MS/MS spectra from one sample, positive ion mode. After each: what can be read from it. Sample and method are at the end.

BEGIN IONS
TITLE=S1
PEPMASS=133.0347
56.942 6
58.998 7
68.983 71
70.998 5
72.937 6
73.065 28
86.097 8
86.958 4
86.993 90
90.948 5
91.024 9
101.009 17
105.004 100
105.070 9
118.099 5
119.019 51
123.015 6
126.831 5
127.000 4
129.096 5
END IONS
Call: Likely magnesium adduct ion: MgC3H9O4+. Estimated probability 0.97. The spectrum may be mixed. RT 573 s. CE 35.

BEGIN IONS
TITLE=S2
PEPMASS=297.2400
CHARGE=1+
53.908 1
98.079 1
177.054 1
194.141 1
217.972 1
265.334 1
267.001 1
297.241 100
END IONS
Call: Ion formula C16H34NaO3+; adduct and structure open. Another ion of the same compound would help confirm this. RT 573 s. CE 35.

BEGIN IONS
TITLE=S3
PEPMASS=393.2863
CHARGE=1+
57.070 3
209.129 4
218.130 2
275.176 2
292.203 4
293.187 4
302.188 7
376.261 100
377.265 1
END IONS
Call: Tentatively CC(C)(C)C(=O)Nc1cc(NC(=O)C(C)(C)C)cc(NC(=O)C(C)(C)C)c1 (C21H33N3O3, [M+NH4]+). Likely class: Benzene and substituted derivatives. Estimated probability 0.66. RT 573 s. CE 35.
Peaks:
209.129 C11H17N2O2+
376.261 C21H34N3O3+ loss of NH3
Candidates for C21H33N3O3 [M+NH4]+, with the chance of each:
CC(C)(C)C(=O)Nc1cc(NC(=O)C(C)(C)C)cc(NC(=O)C(C)(C)C)c1: 66%
N-[3,5-bis(2-methylbutanoylamino)phenyl]-2-methylbutanamide, CCC(C)C(=O)Nc1cc(NC(=O)C(C)CC)cc(NC(=O)C(C)CC)c1: 5%
not listed: 29%

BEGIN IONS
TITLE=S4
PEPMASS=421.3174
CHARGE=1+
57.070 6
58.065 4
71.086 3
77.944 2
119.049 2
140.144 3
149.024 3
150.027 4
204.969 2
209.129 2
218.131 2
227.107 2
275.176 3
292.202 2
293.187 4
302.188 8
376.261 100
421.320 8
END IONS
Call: Best ion formula, uncertain: C23H41N4O3+. Estimated probability 0.67. RT 572 s. CE 35.
Peaks:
57.070 C4H9+
58.065 C3H8N+
293.187 C16H25N2O3+
376.261 C21H34N3O3+ loss of C2H7N
421.320 C23H41N4O3+ (precursor)

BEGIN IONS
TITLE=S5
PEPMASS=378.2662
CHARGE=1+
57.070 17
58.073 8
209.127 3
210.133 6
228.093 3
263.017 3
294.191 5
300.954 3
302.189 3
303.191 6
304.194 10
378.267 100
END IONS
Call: Best ion formula, uncertain: C21H34N3O3+. The selected precursor is its M+2 isotope peak. RT 572 s. CE 35.

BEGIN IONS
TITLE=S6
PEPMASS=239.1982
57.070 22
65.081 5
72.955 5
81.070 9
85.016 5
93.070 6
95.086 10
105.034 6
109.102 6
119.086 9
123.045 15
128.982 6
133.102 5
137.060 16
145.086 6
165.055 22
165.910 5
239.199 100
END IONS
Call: By mass alone: 57.070 C4H9+. RT 572 s. CE 35.

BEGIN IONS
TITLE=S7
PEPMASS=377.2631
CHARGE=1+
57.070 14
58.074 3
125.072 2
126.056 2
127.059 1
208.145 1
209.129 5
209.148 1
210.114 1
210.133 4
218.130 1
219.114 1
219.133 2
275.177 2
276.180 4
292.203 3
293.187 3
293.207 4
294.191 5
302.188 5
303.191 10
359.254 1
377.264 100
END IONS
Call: Tentatively CC(C)(C)C(=O)Nc1cc(NC(=O)C(C)(C)C)cc(NC(=O)C(C)(C)C)c1 (C21H33N3O3, [M+H]+). Likely class: Benzene and substituted derivatives. The selected precursor is its M+1 isotope peak. Estimated probability 0.65. RT 572 s. CE 35.

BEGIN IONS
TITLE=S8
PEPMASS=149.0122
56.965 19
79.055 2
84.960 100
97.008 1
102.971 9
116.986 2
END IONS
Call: Likely calcium adduct ion: CaC3H9O4+. Estimated probability 0.96. RT 571 s. CE 35.

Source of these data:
Sample origin: Vibrio cholerae
Instrument: Thermo Fusion Orbitrap
This injection: strain: N16961 background; method: rp pos; material: bacterial cells; genotype: wild type; sample source: Bacterial origin
Data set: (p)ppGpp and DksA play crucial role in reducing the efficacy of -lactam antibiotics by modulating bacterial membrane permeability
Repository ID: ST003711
